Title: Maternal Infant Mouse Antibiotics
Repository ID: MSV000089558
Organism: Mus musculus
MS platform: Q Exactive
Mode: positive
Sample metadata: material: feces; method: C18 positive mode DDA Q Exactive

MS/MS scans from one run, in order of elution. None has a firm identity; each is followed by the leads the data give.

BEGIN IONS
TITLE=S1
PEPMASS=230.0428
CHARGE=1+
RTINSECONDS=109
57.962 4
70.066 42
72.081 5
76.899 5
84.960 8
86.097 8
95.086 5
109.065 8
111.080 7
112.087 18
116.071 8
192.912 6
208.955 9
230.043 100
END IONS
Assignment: The ion is C10H9NNaO4+. Another ion of the same compound would help confirm this.

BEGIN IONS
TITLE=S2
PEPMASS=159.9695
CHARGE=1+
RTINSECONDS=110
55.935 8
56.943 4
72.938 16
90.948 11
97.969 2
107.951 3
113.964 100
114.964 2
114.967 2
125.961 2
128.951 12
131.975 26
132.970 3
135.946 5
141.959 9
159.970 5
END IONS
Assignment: Likely inorganic or metal-containing ion.

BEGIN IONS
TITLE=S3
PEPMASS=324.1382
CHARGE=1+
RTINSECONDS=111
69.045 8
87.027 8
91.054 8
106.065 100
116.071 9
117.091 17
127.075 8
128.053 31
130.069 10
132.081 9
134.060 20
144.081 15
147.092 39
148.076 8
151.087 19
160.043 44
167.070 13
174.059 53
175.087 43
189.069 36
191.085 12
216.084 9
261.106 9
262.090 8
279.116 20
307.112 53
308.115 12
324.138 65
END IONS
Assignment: Tentatively CC1(C)SC(CNC(=O)C(N)c2ccccc2)NC1C(=O)O (C15H21N3O3S, [M+H]+). Likely class: Carboxylic acids and derivatives.
Chance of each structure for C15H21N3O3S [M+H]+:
- CC1(C)SC(CNC(=O)C(N)c2ccccc2)NC1C(=O)O: 0.70
- something else: 0.30
Peak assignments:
- 69.045 = C3H5N2+
- 87.027 = C4H7S+
- 91.054 = C7H7+
- 106.065 = C7H8N+
- 116.071 = C5H10NO2+
- 117.091 = C6H13O2+
- 127.075 = C7H11O2+
- 128.053 = C6H10NS+
- 130.069 = C6H12NS+
- 132.081 = C9H10N+
- 134.060 = C8H8NO+
- 144.081 = C10H10N+
- 147.092 = C9H11N2+
- 148.076 = C9H10NO+
- 151.087 = C8H11N2O+
- 160.043 = C6H10NO2S+
- 167.070 = C9H11O3+
- 174.059 = C7H12NO2S+
- 175.087 = C10H11N2O+
- 189.069 = C7H13N2O2S+
- 191.085 = C7H15N2O2S+
- 216.084 = C13H14NS+
- 261.106 = C14H17N2OS+ (loss of CH5NO2)
- 262.090 = C14H16NO2S+ (loss of CH6N2O)
- 279.116 = C14H19N2O2S+ (loss of CH3NO)
- 307.112 = C15H19N2O3S+ (loss of NH3)
- 324.138 = C15H22N3O3S+ precursor

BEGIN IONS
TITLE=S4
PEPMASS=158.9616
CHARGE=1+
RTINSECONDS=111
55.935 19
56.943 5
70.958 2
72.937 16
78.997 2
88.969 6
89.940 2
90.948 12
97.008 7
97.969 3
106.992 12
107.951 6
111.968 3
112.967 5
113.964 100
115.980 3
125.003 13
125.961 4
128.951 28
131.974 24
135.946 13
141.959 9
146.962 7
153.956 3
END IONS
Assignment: Likely inorganic or metal-containing ion.

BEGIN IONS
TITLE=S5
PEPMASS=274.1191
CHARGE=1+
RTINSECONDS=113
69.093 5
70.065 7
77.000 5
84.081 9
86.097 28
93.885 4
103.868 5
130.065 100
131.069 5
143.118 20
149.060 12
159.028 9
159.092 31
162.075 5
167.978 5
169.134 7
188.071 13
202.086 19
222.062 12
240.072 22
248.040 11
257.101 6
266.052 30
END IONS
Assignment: Ion formula probably C14H16N3O3+. Another ion of the same compound would help confirm this.
Peak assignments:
- 70.065 = C4H8N+
- 84.081 = C5H10N+
- 130.065 = C9H8N+
- 149.060 = C9H9O2+
- 159.092 = C10H11N2+
- 188.071 = C11H10NO2+ (loss of C3H6N2O)
- 202.086 = C12H12NO2+ (loss of C2H4N2O)

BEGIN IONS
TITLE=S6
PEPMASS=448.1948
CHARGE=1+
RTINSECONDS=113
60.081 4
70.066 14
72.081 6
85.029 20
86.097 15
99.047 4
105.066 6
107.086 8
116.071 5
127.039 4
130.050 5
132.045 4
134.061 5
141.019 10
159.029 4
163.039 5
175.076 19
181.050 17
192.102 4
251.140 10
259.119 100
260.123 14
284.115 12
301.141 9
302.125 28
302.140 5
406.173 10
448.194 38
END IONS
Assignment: Ion formula probably C19H26N7O6+.
Peak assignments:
- 60.081 = C3H10N+
- 70.066 = C4H8N+
- 72.081 = C4H10N+
- 85.029 = C4H5O2+
- 86.097 = C5H12N+
- 105.066 = C3H9N2O2+
- 107.086 = C8H11+
- 116.071 = C5H10NO2+
- 127.039 = C6H7O3+
- 130.050 = C5H8NO3+
- 132.045 = C8H6NO+
- 134.061 = C8H8NO+
- 141.019 = C6H5O4+
- 159.029 = C6H7O5+
- 163.039 = C9H7O3+
- 175.076 = C11H11O2+
- 181.050 = C9H9O4+
- 192.102 = C11H14NO2+
- 251.140 = C13H19N2O3+
- 259.119 = C13H15N4O2+
- 284.115 = C14H14N5O2+
- 302.125 = C14H16N5O3+
- 302.140 = C18H16N5+
- 406.173 = C18H24N5O6+ (loss of CH2N2)
- 448.194 = C19H26N7O6+ precursor

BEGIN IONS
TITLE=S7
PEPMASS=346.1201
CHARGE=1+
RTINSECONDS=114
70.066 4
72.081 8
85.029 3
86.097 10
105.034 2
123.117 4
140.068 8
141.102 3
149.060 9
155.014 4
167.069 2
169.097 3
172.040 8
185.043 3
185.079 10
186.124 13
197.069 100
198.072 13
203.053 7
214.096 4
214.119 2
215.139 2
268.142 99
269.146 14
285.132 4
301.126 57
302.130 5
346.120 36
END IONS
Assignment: Tentatively CC1(C)SC(CNC(=O)C(N)c2ccccc2)NC1C(=O)O (C15H21N3O3S, [M+Na]+). Another ion of the same compound would help confirm this.
Peak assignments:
- 72.081 = C4H10N+
- 86.097 = C5H12N+
- 123.117 = C9H15+
- 140.068 = C5H11NNaO2+
- 149.060 = C9H9O2+
- 186.124 = C8H16N3O2+
- 197.069 = C10H10N2NaO+
- 203.053 = C12H11OS+
- 214.096 = C10H13N3NaO+
- 268.142 = C14H19N3NaO+ (loss of CH2O2S)
- 346.120 = C15H21N3NaO3S+ precursor

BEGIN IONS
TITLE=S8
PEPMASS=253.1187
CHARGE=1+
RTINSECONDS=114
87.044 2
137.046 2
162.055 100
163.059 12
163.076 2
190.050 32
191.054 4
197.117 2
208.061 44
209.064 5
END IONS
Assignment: C12H17N2O4+; most likely C12H13NO4 as [M+NH4]+. No structure assigned.
Peak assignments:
- 162.055 = C9H8NO2+ (loss of C3H9NO2)
- 190.050 = C10H8NO3+ (loss of C2H9NO)
- 208.061 = C10H10NO4+ (loss of C2H7N)

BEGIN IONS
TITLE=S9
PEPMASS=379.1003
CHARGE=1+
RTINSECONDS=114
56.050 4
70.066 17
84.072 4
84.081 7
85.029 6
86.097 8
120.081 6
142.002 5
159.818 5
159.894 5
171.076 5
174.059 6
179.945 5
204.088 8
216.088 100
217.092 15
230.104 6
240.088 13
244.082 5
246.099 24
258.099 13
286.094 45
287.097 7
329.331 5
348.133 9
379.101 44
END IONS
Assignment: Fragments with one fitting formula: 120.081 C8H10N+, 86.097 C5H12N+, 85.029 C4H5O2+, 84.081 C5H10N+, 70.066 C4H8N+. Commonly read as 70.066 (proline immonium), though other structures fit. Candidate ion formulas, none certain: C14H23N2O6S2+ (77% of fragment height).

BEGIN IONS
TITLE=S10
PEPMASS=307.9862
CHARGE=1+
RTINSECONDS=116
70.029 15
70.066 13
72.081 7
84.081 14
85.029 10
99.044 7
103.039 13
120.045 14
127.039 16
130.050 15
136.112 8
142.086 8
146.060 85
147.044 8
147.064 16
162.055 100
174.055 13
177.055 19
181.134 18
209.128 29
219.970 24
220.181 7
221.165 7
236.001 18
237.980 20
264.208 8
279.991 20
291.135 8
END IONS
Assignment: Likely iron adduct ion: FeC11H10NO6+. This scan alone may not settle the call.

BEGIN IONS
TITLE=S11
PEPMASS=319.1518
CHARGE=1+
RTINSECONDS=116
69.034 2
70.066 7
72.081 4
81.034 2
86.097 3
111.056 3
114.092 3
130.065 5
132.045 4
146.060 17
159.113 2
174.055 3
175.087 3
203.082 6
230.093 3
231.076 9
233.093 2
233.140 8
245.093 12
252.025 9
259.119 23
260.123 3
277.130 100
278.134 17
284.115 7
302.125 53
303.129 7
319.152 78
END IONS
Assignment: Ion formula probably C14H19N6O3+.
Peak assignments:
- 70.066 = C4H8N+
- 130.065 = C9H8N+
- 146.060 = C9H8NO+
- 203.082 = C11H11N2O2+
- 231.076 = C12H11N2O3+ (loss of C2H8N4)
- 233.140 = C12H17N4O+ (loss of C2H2N2O2)
- 259.119 = C13H15N4O2+ (loss of CH4N2O)
- 277.130 = C13H17N4O3+ (loss of CH2N2)
- 284.115 = C14H14N5O2+ (loss of H2O + NH3)
- 302.125 = C14H16N5O3+ (loss of NH3)
- 319.152 = C14H19N6O3+ precursor

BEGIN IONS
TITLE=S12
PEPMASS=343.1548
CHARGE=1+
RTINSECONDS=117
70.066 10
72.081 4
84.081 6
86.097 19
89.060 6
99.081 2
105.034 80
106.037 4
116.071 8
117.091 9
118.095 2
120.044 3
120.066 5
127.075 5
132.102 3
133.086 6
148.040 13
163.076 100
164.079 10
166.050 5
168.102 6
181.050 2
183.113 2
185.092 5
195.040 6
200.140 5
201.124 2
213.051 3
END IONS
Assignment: Fragments with one fitting formula: 168.102 C9H14NO2+, 133.086 C6H13O3+, 127.075 C7H11O2+, 117.091 C6H13O2+, 116.071 C5H10NO2+, 89.060 C4H9O2+, 86.097 C5H12N+, 84.081 C5H10N+, 70.066 C4H8N+. Commonly read as 86.097 (leucine or isoleucine immonium), though other structures fit.

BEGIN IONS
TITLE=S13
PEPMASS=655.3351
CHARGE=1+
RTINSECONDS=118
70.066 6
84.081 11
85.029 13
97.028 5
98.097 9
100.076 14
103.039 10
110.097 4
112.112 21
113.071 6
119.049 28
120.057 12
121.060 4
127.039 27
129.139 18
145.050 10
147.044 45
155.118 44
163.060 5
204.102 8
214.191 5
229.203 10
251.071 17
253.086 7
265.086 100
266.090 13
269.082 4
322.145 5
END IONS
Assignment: C34H47N4O9+; most likely C34H46N4O9 as [M+H]+. No structure assigned. This scan alone may not settle the call.
Peak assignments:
- 70.066 = C4H8N+
- 84.081 = C5H10N+
- 85.029 = C4H5O2+
- 97.028 = C5H5O2+
- 98.097 = C6H12N+
- 100.076 = C5H10NO+
- 103.039 = C4H7O3+
- 112.112 = C7H14N+
- 113.071 = C5H9N2O+
- 119.049 = C8H7O+
- 120.057 = C8H8O+•
- 127.039 = C6H7O3+
- 129.139 = C7H17N2+
- 145.050 = C6H9O4+
- 147.044 = C9H7O2+
- 155.118 = C8H15N2O+
- 163.060 = C6H11O5+
- 204.102 = C12H14NO2+
- 214.191 = C11H24N3O+
- 229.203 = C11H25N4O+
- 251.071 = C16H11O3+
- 253.086 = C16H13O3+
- 265.086 = C17H13O3+
- 269.082 = C16H13O4+
- 322.145 = C20H20NO3+

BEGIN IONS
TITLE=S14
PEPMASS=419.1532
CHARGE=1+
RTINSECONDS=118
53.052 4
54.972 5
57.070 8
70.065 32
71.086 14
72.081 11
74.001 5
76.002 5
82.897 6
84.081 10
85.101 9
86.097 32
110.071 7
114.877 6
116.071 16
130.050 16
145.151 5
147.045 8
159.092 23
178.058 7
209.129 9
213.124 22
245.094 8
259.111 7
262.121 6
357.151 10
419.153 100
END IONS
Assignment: Fragments with one fitting formula: 159.092 C10H11N2+, 130.050 C5H8NO3+, 116.071 C5H10NO2+, 110.071 C5H8N3+, 86.097 C5H12N+, 85.101 C6H13+, 84.081 C5H10N+, 72.081 C4H10N+, 71.086 C5H11+, 70.065 C4H8N+, 57.070 C4H9+. Commonly read as 159.092 (tryptophan immonium), 110.071 (histidine immonium), 86.097 (leucine or isoleucine immonium), though other structures fit. Candidate ion formulas, none certain: C14H23N6O9+ (85% of fragment height).

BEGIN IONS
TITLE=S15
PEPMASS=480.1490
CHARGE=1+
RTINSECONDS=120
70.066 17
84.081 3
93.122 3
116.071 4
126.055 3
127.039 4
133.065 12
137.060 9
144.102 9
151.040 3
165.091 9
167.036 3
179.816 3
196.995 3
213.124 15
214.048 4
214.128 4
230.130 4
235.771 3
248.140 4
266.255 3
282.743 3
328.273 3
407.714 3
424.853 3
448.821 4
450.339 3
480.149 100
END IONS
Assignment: Fragments with one fitting formula: 165.091 C10H13O2+, 144.102 C7H14NO2+, 137.060 C8H9O2+, 127.039 C6H7O3+, 126.055 C6H8NO2+, 116.071 C5H10NO2+, 84.081 C5H10N+, 70.066 C4H8N+. Commonly read as 84.081 (lysine or pipecolate immonium), 70.066 (proline immonium), though other structures fit.

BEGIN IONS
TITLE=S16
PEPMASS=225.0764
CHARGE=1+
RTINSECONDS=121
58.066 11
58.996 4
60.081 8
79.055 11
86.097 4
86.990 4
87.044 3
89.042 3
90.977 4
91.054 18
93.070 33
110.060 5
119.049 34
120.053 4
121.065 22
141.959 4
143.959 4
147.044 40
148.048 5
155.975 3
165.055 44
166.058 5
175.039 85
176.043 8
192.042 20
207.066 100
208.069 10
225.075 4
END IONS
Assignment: [M+H]+ of C11H12O5, probably Sinapic acid, COc1cc(C=CC(=O)O)cc(OC)c1O. Likely class: Cinnamic acids and derivatives.
Chance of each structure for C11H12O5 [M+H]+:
- Sinapic acid, COc1cc(C=CC(=O)O)cc(OC)c1O: 0.76
- 3-(4-hydroxy-2,5-dimethoxyphenyl)prop-2-enoic acid, COc1cc(C=CC(=O)O)c(OC)cc1O: 0.04
- 3-(3,4-dihydroxy-5-methoxyphenyl)-2-methylprop-2-enoic acid, COc1cc(C=C(C)C(=O)O)cc(O)c1O: 0.03
- something else: 0.17
Peak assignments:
- 79.055 = C6H7+
- 91.054 = C7H7+ benzyl/tropylium
- 93.070 = C7H9+
- 119.049 = C8H7O+
- 121.065 = C8H9O+
- 147.044 = C9H7O2+ coumaroyl acylium
- 165.055 = C9H9O3+ (loss of C2H4O2)
- 175.039 = C10H7O3+ (loss of CH6O2)
- 192.042 = C10H8O4+•
- 207.066 = C11H11O4+ (loss of H2O)
- 225.075 = C11H13O5+ precursor

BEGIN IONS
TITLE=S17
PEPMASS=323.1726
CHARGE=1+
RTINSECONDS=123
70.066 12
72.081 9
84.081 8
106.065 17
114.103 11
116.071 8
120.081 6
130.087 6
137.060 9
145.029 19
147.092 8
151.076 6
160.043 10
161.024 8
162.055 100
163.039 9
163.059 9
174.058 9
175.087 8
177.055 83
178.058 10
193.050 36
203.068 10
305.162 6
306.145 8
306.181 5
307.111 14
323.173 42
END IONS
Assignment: Ion formula probably C15H23N4O4+.
Peak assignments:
- 70.066 = C4H8N+
- 72.081 = C4H10N+
- 84.081 = C5H10N+
- 106.065 = C7H8N+
- 114.103 = C5H12N3+
- 116.071 = C5H10NO2+
- 120.081 = C8H10N+
- 130.087 = C6H12NO2+
- 137.060 = C8H9O2+
- 145.029 = C9H5O2+
- 147.092 = C9H11N2+
- 151.076 = C9H11O2+
- 161.024 = C9H5O3+
- 162.055 = C9H8NO2+
- 163.039 = C9H7O3+
- 175.087 = C10H11N2O+
- 177.055 = C10H9O3+
- 193.050 = C10H9O4+
- 306.145 = C15H20N3O4+ (loss of NH3)
- 323.173 = C15H23N4O4+ precursor

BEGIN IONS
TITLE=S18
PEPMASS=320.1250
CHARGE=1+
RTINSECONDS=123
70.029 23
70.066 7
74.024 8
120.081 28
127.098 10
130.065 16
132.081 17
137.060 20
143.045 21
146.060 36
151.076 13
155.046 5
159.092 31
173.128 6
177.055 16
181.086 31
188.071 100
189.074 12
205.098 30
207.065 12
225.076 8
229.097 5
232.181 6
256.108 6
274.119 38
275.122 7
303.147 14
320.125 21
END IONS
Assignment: [M+H]+ of C15H17N3O5; a weak lead is NC(CC(=O)NC(Cc1c[nH]c2ccccc12)C(=O)O)C(=O)O or something close to it. Likely class: Carboxylic acids and derivatives.
Chance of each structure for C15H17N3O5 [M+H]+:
- NC(CC(=O)NC(Cc1c[nH]c2ccccc12)C(=O)O)C(=O)O: 0.40
- aspartyltryptophan, NC(CC(=O)O)C(=O)NC(Cc1c[nH]c2ccccc12)C(=O)O: 0.21
- something else: 0.39
Peak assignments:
- 70.029 = C3H4NO+
- 70.066 = C4H8N+
- 74.024 = C2H4NO2+
- 120.081 = C8H10N+
- 130.065 = C9H8N+
- 132.081 = C9H10N+
- 137.060 = C8H9O2+
- 143.045 = C5H7N2O3+
- 146.060 = C9H8NO+
- 151.076 = C9H11O2+
- 155.046 = C6H7N2O3+
- 159.092 = C10H11N2+
- 177.055 = C10H9O3+
- 181.086 = C10H13O3+
- 188.071 = C11H10NO2+
- 205.098 = C11H13N2O2+
- 207.065 = C11H11O4+
- 225.076 = C11H13O5+ (loss of C4H5N3)
- 229.097 = C13H13N2O2+ (loss of C2H5NO3)
- 256.108 = C14H14N3O2+ (loss of CH2O2 + H2O)
- 274.119 = C14H16N3O3+ (loss of CH2O2)
- 320.125 = C15H18N3O5+ precursor

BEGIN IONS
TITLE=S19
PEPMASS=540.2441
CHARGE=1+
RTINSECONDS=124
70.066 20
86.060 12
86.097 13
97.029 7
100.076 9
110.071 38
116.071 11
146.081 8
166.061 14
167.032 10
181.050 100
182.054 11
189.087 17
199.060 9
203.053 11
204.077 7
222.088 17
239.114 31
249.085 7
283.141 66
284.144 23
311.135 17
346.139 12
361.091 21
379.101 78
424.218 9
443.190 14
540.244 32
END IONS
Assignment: C25H35N5NaO7+; most likely C25H35N5O7 as [M+Na]+. No structure assigned. This scan alone may not settle the call.
Chance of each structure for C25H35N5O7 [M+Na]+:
- O=C1CCC(C(=O)N2CCCC2C(=O)N2CCCC2C(=O)N2CCCC2C(=O)N2CCCC2C(=O)O)N1 (in silico): 0.14
- something else: 0.86
Peak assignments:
- 70.066 = C4H8N+
- 86.060 = C4H8NO+
- 86.097 = C5H12N+
- 97.029 = C5H5O2+
- 100.076 = C5H10NO+
- 110.071 = C5H8N3+
- 116.071 = C5H10NO2+
- 146.081 = C6H12NO3+
- 166.061 = C7H8N3O2+
- 167.032 = C6H8NaO4+
- 189.087 = C7H13N2O4+
- 203.053 = C6H12NaO6+
- 204.077 = C10H10N3O2+
- 222.088 = C10H12N3O3+
- 239.114 = C10H15N4O3+
- 249.085 = C10H14N2NaO4+
- 283.141 = C12H19N4O4+
- 311.135 = C13H19N4O5+
- 346.139 = C15H21N3NaO5+
- 361.091 = C16H15N3O7+•
- 424.218 = C17H31N5NaO6+
- 443.190 = C20H28N4NaO6+ (loss of C5H7NO)
- 540.244 = C25H35N5NaO7+ precursor
